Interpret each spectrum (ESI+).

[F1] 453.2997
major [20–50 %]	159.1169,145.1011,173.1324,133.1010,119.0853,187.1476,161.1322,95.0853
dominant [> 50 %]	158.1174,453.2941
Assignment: Fragments with one fitting formula: 173.1324 C13H17+, 161.1322 C12H17+, 159.1169 C12H15+, 158.1174 C8H16NO2+, 145.1011 C11H13+, 133.1010 C10H13+, 119.0853 C9H11+, 95.0853 C7H11+. No confident formula. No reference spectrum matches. Retention 4.9 min.

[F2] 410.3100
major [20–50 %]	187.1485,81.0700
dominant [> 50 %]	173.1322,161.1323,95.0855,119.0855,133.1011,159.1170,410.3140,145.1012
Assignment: Tentative formulas, best first: C20H44NO7+ 0.66. If C20H44NO7+: fragments: 187.1485 C14H19+, 173.1322 C13H17+, 161.1323 C12H17+, 159.1170 C12H15+, 145.1012 C11H13+, 133.1011 C10H13+, 119.0855 C9H11+, 95.0855 C7H11+, 81.0700 C6H9+. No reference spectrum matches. Retention 5.0 min.

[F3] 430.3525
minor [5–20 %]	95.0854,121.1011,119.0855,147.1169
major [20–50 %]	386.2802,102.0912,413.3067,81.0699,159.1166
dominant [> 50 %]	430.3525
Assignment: Fragments with one fitting formula: 159.1166 C12H15+, 147.1169 C11H15+, 121.1011 C9H13+, 119.0855 C9H11+, 102.0912 C5H12NO+, 95.0854 C7H11+, 81.0699 C6H9+. No confident formula. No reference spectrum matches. Retention 4.6 min.

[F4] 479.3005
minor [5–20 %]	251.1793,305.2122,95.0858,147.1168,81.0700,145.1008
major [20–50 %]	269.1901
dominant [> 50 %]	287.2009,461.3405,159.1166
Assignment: C27H43O7+; most likely C27H42O7 as [M+H]+. No structure assigned. A better scan would help confirm this. Confidence 0.85. Retention 4.9 min.
Assigned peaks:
  81.0700: C6H9+
  95.0858: C7H11+
  145.1008: C11H13+
  147.1168: C11H15+
  159.1166: C12H15+
  251.1793: C19H23+
  269.1901: C19H25O+
  287.2009: C19H27O2+
  305.2122: C19H29O3+

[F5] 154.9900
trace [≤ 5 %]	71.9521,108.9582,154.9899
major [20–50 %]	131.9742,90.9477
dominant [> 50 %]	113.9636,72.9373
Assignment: Likely inorganic or metal-containing ion. Confidence 0.80. Retention 4.9 min.

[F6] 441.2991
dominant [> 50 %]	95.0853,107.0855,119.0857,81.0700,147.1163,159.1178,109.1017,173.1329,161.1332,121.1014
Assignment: Fragments with one fitting formula: 173.1329 C13H17+, 147.1163 C11H15+, 121.1014 C9H13+, 119.0857 C9H11+, 109.1017 C8H13+, 107.0855 C8H11+, 95.0853 C7H11+, 81.0700 C6H9+. No confident formula. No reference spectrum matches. Retention 4.8 min.

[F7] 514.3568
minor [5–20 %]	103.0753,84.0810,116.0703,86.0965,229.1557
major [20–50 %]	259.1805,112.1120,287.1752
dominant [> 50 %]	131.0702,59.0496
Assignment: Ion formula probably C24H52NO10+. Confidence 0.82. Retention 4.7 min.
Assigned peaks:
  59.0496: C3H7O+
  103.0753: C5H11O2+
  131.0702: C6H11O3+

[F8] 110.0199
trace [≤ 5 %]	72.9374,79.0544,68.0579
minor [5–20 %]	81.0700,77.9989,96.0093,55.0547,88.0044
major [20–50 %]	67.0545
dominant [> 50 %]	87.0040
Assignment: No confident formula. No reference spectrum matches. Retention 4.9 min.

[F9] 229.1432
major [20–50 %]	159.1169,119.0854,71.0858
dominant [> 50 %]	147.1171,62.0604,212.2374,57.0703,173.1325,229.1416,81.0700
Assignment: Fragments with one fitting formula: 81.0700 C6H9+, 71.0858 C5H11+, 62.0604 C2H8NO+, 57.0703 C4H9+. No confident formula. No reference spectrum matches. Retention 5.0 min.

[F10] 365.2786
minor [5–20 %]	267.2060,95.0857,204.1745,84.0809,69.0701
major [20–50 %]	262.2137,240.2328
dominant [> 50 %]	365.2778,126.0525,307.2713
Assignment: [M+Na]+ of C19H38N2O3; probably Lauramidopropyl betaine, CCCCCCCCCCCC(=O)NCCC[N+](C)(C)CC(=O)[O-] or a near isomer. Class: Carboxylic acids and derivatives. Confidence 0.90. Retention 4.9 min.
Assigned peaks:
  69.0701: C5H9+
  84.0809: C5H10N+
  95.0857: C7H11+
  126.0525: C4H9NNaO2+
  240.2328: C15H30NO+
  262.2137: C15H29NNaO+
  267.2060: C15H27N2O2+ loss of C4H11NaO
  307.2713: C17H36N2NaO+ loss of C2H2O2
  365.2778: C19H38N2NaO3+ (precursor)
Structure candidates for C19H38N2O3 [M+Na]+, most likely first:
  0.90 Lauramidopropyl betaine, CCCCCCCCCCCC(=O)NCCC[N+](C)(C)CC(=O)[O-]
  0.10 none of these

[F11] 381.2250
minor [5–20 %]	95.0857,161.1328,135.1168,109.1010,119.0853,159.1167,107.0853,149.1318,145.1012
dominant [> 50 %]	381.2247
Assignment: Ion formula probably C19H34NaO6+. This ion alone may not settle the call. Confidence 0.66. Retention 4.7 min.
Assigned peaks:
  95.0857: C7H11+
  107.0853: C8H11+
  109.1010: C8H13+
  119.0853: C9H11+
  135.1168: C10H15+
  145.1012: C11H13+
  149.1318: C11H17+
  159.1167: C12H15+
  161.1328: C12H17+
  381.2247: C19H34NaO6+ (precursor)

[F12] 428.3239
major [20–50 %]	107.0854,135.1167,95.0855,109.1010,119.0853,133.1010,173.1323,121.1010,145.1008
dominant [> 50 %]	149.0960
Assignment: Fragments with one fitting formula: 173.1323 C13H17+, 149.0960 C10H13O+, 145.1008 C11H13+, 135.1167 C10H15+, 133.1010 C10H13+, 121.1010 C9H13+, 119.0853 C9H11+, 109.1010 C8H13+, 107.0854 C8H11+, 95.0855 C7H11+. No confident formula. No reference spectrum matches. Retention 5.0 min.

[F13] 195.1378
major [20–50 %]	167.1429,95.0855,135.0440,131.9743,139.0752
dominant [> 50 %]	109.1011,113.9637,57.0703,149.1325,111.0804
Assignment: C12H19O2+; most likely C12H18O2 as [M+H]+. No structure assigned. Confidence 0.73. Retention 4.8 min.
Assigned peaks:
  57.0703: C4H9+
  95.0855: C7H11+
  109.1011: C8H13+ loss of C4H6O2
  111.0804: C7H11O+ loss of C5H8O
  139.0752: C8H11O2+ loss of C4H8
  149.1325: C11H17+ loss of CH2O2
  167.1429: C11H19O+ loss of CO

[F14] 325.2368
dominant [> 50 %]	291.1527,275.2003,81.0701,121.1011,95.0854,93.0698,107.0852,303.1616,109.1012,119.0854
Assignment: The ion is C19H33O4+. Confidence 1.00. Retention 5.0 min.
Assigned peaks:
  81.0701: C6H9+
  93.0698: C7H9+
  95.0854: C7H11+
  107.0852: C8H11+
  109.1012: C8H13+
  119.0854: C9H11+
  121.1011: C9H13+
  275.2003: C18H27O2+ loss of CH6O2

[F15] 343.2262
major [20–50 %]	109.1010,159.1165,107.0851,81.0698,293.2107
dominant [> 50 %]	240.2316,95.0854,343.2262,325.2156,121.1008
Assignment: Ion formula probably C22H31O3+. Confidence 0.83. Retention 5.0 min.
Assigned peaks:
  81.0698: C6H9+
  95.0854: C7H11+
  107.0851: C8H11+
  109.1010: C8H13+
  121.1008: C9H13+
  159.1165: C12H15+
  293.2107: C18H29O3+ loss of C4H2
  325.2156: C22H29O2+ loss of H2O
  343.2262: C22H31O3+ (precursor)

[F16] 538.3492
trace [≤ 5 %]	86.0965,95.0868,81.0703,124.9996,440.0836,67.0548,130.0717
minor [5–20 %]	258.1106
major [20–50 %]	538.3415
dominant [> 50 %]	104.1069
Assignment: A weak lead: LPC 18:1;O, C26H52NO8P, [M+H]+. Confidence 0.61. Retention 4.8 min.
Assigned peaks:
  86.0965: C5H12N+
  104.1069: C5H14NO+
  258.1106: C8H21NO6P+

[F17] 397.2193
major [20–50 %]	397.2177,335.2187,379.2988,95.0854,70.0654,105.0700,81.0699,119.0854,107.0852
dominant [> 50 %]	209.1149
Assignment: Fragments with one fitting formula: 119.0854 C9H11+, 107.0852 C8H11+, 105.0700 C8H9+, 95.0854 C7H11+, 81.0699 C6H9+, 70.0654 C4H8N+. No confident formula. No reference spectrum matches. Retention 4.8 min.

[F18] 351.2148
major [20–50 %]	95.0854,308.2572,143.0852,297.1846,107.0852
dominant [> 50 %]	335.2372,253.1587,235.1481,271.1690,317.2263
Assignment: Likely calcium adduct ion: CaC18H35N2S+. Confidence 0.50. Retention 4.6 min.

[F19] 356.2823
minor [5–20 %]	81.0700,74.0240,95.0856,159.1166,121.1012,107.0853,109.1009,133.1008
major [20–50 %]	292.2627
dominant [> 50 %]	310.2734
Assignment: Fragments with one fitting formula: 133.1008 C10H13+, 121.1012 C9H13+, 109.1009 C8H13+, 107.0853 C8H11+, 95.0856 C7H11+, 81.0700 C6H9+, 74.0240 C2H4NO2+. No confident formula. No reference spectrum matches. Retention 4.8 min.

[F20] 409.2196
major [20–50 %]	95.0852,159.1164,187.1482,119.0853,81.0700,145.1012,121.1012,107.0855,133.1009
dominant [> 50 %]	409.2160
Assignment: Fragments with one fitting formula: 159.1164 C12H15+, 145.1012 C11H13+, 133.1009 C10H13+, 121.1012 C9H13+, 119.0853 C9H11+, 107.0855 C8H11+, 95.0852 C7H11+, 81.0700 C6H9+. No confident formula. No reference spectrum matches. Retention 4.6 min.

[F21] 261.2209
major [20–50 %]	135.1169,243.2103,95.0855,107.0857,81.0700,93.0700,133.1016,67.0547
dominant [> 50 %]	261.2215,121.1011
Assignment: A weak lead: FA 18:3, C18H30O2, [M+H-H2O]+. Confidence 0.53. Retention 4.9 min.
Assigned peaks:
  67.0547: C5H7+
  81.0700: C6H9+
  93.0700: C7H9+
  95.0855: C7H11+
  107.0857: C8H11+
  121.1011: C9H13+
  133.1016: C10H13+
  135.1169: C10H15+
  243.2103: C18H27+ loss of H2O
  261.2215: C18H29O+ (precursor)

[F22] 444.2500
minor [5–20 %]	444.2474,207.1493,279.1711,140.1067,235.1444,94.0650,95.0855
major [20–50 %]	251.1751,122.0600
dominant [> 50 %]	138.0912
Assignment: Fragments with one fitting formula: 140.1067 C8H14NO+, 138.0912 C8H12NO+, 122.0600 C7H8NO+, 95.0855 C7H11+, 94.0650 C6H8N+. Tentative formulas, best first: C24H34N3O5+ 0.09. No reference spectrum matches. Retention 4.7 min.

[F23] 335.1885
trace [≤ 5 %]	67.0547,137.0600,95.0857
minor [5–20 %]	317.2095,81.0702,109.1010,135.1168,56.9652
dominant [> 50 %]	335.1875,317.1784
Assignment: Ion formula probably C19H28ClN2O+. A better scan would help confirm this. Confidence 0.82. Retention 4.8 min.
Assigned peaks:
  67.0547: C5H7+
  81.0702: C6H9+
  95.0857: C7H11+
  109.1010: C8H13+
  135.1168: C10H15+
  317.1784: C19H26ClN2+ loss of H2O
  335.1875: C19H28ClN2O+ (precursor)

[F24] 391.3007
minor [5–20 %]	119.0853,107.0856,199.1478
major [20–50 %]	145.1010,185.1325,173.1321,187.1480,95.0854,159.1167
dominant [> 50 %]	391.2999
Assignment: Ion formula probably C28H39O+. Confidence 0.75. Retention 5.0 min.
Assigned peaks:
  95.0854: C7H11+
  107.0856: C8H11+
  119.0853: C9H11+
  145.1010: C11H13+
  159.1167: C12H15+
  173.1321: C13H17+
  185.1325: C14H17+
  187.1480: C14H19+
  199.1478: C15H19+
  391.2999: C28H39O+ (precursor)

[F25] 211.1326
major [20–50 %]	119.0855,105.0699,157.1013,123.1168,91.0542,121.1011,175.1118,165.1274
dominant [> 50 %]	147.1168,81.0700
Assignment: A weak lead: FA 12:2;O2, C12H20O4, [M+H-H2O]+. Confidence 0.51. Retention 5.0 min.
Assigned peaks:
  81.0700: C6H9+
  91.0542: C7H7+
  105.0699: C8H9+
  119.0855: C9H11+ loss of C3H8O3
  121.1011: C9H13+ loss of C3H6O3
  123.1168: C9H15+ loss of C3H4O3
  147.1168: C11H15+ loss of CH2O2 + H2O
  157.1013: C12H13+ loss of 3 H2O
  165.1274: C11H17O+ loss of CH2O2
  175.1118: C12H15O+ loss of 2 H2O

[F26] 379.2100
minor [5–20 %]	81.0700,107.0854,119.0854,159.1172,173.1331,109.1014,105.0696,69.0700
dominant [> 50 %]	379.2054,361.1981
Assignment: Fragments with one fitting formula: 159.1172 C12H15+, 119.0854 C9H11+, 109.1014 C8H13+, 107.0854 C8H11+, 105.0696 C8H9+, 81.0700 C6H9+, 69.0700 C5H9+. No confident formula. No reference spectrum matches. Retention 4.8 min.

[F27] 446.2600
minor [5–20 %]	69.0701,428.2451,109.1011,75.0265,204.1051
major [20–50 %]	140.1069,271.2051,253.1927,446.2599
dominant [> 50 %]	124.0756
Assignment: Fragments with one fitting formula: 140.1069 C8H14NO+, 124.0756 C7H10NO+, 109.1011 C8H13+, 69.0701 C5H9+. No confident formula. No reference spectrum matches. Retention 4.7 min.

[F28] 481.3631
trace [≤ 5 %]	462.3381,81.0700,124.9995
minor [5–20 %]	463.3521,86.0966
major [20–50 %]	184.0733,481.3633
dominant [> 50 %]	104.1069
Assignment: Neutral losses: H2O to 463.3521. Fragments with one fitting formula: 104.1069 C5H14NO+, 86.0966 C5H12N+. No confident formula. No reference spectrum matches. Retention 4.6 min.

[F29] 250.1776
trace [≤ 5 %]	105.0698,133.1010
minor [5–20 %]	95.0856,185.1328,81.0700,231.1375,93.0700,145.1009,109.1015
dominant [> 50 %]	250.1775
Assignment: C13H25NNaO2+; most likely C13H25NO2 as [M+Na]+. No structure assigned. This ion alone may not settle the call. Confidence 0.79. Retention 4.7 min.
Assigned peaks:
  81.0700: C6H9+
  93.0700: C7H9+
  95.0856: C7H11+
  105.0698: C8H9+
  109.1015: C8H13+
  133.1010: C10H13+
  145.1009: C11H13+
  250.1775: C13H25NNaO2+ (precursor)

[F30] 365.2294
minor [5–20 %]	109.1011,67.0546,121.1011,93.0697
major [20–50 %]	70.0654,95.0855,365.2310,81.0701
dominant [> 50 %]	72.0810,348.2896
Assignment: Fragments with one fitting formula: 121.1011 C9H13+, 109.1011 C8H13+, 95.0855 C7H11+, 93.0697 C7H9+, 81.0701 C6H9+, 72.0810 C4H10N+, 70.0654 C4H8N+, 67.0546 C5H7+. No confident formula. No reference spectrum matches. Retention 4.6 min.

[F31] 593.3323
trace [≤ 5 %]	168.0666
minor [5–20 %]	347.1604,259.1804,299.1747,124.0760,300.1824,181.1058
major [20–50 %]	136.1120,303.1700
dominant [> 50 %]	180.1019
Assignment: Tentatively Urobilinogen, CCC1=C(C)C(Cc2[nH]c(Cc3[nH]c(CC4NC(=O)C(C)=C4CC)c(C)c3CCC(=O)O)c(CCC(=O)O)c2C)NC1=O (C33H44N4O6, [M+H]+). Class: Tetrapyrroles and derivatives. Confidence 0.61. Retention 5.0 min.
Assigned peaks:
  124.0760: C7H10NO+
  136.1120: C9H14N+
  180.1019: C10H14NO2+
  259.1804: C16H23N2O+
  299.1747: C18H23N2O2+
  303.1700: C17H23N2O3+
  347.1604: C18H23N2O5+
Structure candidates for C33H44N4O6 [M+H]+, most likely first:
  0.61 Urobilinogen, CCC1=C(C)C(Cc2[nH]c(Cc3[nH]c(CC4NC(=O)C(C)=C4CC)c(C)c3CCC(=O)O)c(CCC(=O)O)c2C)NC1=O
  0.08 CCC1=C(C)C(Cc2[nH]c(Cc3[nH]c(CC4NC(=O)C(CC)=C4C)c(C)c3CCC(=O)O)c(CCC(=O)O)c2C)NC1=O
  0.31 none of these

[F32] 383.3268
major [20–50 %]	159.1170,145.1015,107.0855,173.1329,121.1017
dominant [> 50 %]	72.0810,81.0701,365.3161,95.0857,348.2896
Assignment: C22H43N2O3+; most likely C22H42N2O3 as [M+H]+. No structure assigned. A better scan would help confirm this. Confidence 0.91. Retention 4.7 min.
Assigned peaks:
  72.0810: C4H10N+
  81.0701: C6H9+
  95.0857: C7H11+
  107.0855: C8H11+
  121.1017: C9H13+
  145.1015: C11H13+
  159.1170: C12H15+
  173.1329: C13H17+
  348.2896: C22H38NO2+ loss of H2O + NH3
  365.3161: C22H41N2O2+ loss of H2O

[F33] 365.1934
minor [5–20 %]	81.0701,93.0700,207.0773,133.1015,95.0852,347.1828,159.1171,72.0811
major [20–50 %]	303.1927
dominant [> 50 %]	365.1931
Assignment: Neutral losses: H2O to 347.1828. Fragments with one fitting formula: 159.1171 C12H15+, 133.1015 C10H13+, 95.0852 C7H11+, 93.0700 C7H9+, 81.0701 C6H9+, 72.0811 C4H10N+. No confident formula. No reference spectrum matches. Retention 4.7 min.

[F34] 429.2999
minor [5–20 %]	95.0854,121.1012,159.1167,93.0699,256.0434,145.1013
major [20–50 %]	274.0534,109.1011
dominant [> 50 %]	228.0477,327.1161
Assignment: The ion is C27H41O4+. Much of the strong signal is not assigned to this ion. Retention 4.8 min.

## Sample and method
Organism or sample type: Mus musculus
Instrument: Q Exactive
Method: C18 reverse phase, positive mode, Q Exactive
Extract: methanol-water (1:1)
Treatment: BBS (control)
Material: stool
Sleep: sleep deprivation
Strain: C57BL/6N
Time: surgery
Latitude and longitude as deposited: 42.06 N, 87.67 W
Data set: ONR Primary - Stool
MassIVE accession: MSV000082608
